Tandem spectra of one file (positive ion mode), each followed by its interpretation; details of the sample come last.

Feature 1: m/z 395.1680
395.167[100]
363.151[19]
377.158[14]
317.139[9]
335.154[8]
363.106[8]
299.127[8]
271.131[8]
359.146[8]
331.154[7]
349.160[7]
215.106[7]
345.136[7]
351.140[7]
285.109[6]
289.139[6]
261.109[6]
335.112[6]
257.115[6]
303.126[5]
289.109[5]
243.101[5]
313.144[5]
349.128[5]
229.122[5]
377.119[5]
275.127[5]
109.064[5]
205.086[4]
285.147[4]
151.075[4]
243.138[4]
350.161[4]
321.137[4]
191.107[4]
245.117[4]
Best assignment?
Ion C20H27O8+, likely [M+H]+ of C20H26O8; structure open. Observed at 5.2 min.

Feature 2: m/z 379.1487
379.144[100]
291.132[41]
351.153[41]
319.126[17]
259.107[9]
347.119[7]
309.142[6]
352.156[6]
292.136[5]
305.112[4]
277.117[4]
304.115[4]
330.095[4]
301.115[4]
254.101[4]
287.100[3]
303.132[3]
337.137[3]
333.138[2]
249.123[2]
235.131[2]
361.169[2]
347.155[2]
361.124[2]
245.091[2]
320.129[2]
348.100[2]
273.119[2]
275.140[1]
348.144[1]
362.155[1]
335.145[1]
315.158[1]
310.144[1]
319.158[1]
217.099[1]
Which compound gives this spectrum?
Neutral losses: CO to 351.153, C2H4O2 to 319.126. Ranked ion formulas (unconfirmed): C18H23N2O7+ (72% of fragment height). Top candidate: [M+H]+ of C18H22N2O7. Assuming C18H23N2O7+: peaks explained: 351.153 C17H23N2O6+, 337.137 C16H21N2O6+, 330.095 C17H16NO6+, 319.126 C16H19N2O5+, 309.142 C15H21N2O5+, 305.112 C15H17N2O5+, 304.115 C16H18NO5+, 303.132 C16H19N2O4+, 301.115 C16H17N2O4+, 291.132 C15H19N2O4+, 287.100 C15H15N2O4+, 259.107 C14H15N2O3+, 254.101 C12H16NO5+, 235.131 C14H19O3+. Observed at 5.2 min.

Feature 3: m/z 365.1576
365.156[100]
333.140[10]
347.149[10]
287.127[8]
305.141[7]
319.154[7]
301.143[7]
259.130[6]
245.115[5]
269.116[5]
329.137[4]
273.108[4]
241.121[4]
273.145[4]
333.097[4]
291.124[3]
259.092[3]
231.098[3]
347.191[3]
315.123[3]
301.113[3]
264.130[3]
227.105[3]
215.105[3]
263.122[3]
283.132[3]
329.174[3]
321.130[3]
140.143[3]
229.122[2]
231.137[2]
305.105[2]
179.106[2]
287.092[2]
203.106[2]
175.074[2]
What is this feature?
Composition C19H25O7+; not identified further. A better scan would help confirm this. Observed at 5.2 min.

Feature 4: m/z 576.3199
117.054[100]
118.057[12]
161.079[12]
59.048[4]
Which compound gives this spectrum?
Tentatively COC(=O)COCCOCCOCCOCCOCCOCCOCCOCCOCCOCC(=O)OC (C24H46O14, [M+NH4]+). (p = 0.55). Observed at 5.2 min.
Chance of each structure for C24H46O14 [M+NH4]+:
COC(=O)COCCOCCOCCOCCOCCOCCOCCOCCOCCOCC(=O)OC 55%
O=C(O)CCOCCOCCOCCOCCOCCOCCOCCOCCOCCOCCC(=O)O 8%
not listed 37%
Peak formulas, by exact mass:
m/z 161.079 C7H13O4+
m/z 117.054 C5H9O3+
m/z 59.048 C3H7O+

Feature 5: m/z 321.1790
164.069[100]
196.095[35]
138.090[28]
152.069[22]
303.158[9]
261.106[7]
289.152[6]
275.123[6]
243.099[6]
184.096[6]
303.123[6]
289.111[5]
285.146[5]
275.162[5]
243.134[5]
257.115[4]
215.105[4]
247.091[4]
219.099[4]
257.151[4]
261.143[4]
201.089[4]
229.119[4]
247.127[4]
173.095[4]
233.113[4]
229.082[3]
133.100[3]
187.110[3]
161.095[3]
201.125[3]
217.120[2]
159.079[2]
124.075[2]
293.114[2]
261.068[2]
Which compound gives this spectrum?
Ion formula probably C17H25N2O4+. (p = 0.60). Observed at 5.2 min.
Peak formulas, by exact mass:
m/z 257.115 C16H17O3+ (loss of CH8N2O)
m/z 243.099 C15H15O3+ (loss of C2H10N2O)
m/z 215.105 C14H15O2+
m/z 201.089 C13H13O2+
m/z 196.095 C10H14NO3+
m/z 184.096 C9H14NO3+
m/z 164.069 C9H10NO2+
m/z 152.069 C8H10NO2+
m/z 138.090 C8H12NO+

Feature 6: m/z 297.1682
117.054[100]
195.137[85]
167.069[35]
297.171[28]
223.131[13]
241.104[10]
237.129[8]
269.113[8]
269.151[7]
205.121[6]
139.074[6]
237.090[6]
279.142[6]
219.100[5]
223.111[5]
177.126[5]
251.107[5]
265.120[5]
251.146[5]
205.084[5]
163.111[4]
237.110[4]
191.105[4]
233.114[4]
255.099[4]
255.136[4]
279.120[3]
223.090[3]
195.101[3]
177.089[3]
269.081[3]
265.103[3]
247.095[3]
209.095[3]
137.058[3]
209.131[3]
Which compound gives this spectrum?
Ion formula probably C16H25O5+. (p = 0.82). Observed at 5.1 min.
Peak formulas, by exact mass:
m/z 237.110 C13H17O4+ (loss of C3H8O)
m/z 223.131 C13H19O3+ (loss of C3H6O2)
m/z 219.100 C13H15O3+ (loss of C3H10O2)
m/z 205.121 C13H17O2+ (loss of C3H8O3)
m/z 195.137 C12H19O2+
m/z 191.105 C12H15O2+
m/z 177.126 C12H17O+
m/z 167.069 C9H11O3+
m/z 163.111 C11H15O+
m/z 139.074 C8H11O2+
m/z 117.054 C5H9O3+

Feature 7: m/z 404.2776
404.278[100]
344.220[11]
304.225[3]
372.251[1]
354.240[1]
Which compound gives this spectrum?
Ion formula probably C24H38NO4+. (p = 0.74). Observed at 5.1 min.
Peak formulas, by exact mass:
m/z 404.278 precursor
m/z 372.251 C23H34NO3+ (loss of CH4O)
m/z 354.240 C23H32NO2+ (loss of CH6O2)
m/z 344.220 C21H30NO3+ (loss of C3H8O)
m/z 304.225 C19H30NO2+

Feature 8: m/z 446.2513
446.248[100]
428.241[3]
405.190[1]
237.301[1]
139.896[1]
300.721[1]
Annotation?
Ranked ion formulas (unconfirmed): C25H36NO6+ (38% of fragment height). Top candidate: [M+H]+ of C25H35NO6. Observed at 5.2 min.

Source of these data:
Source given for the study: environmental samples
MS platform: LTQ Orbitrap Elite
Material: seawater or river water, PPL solid-phase extract
Project: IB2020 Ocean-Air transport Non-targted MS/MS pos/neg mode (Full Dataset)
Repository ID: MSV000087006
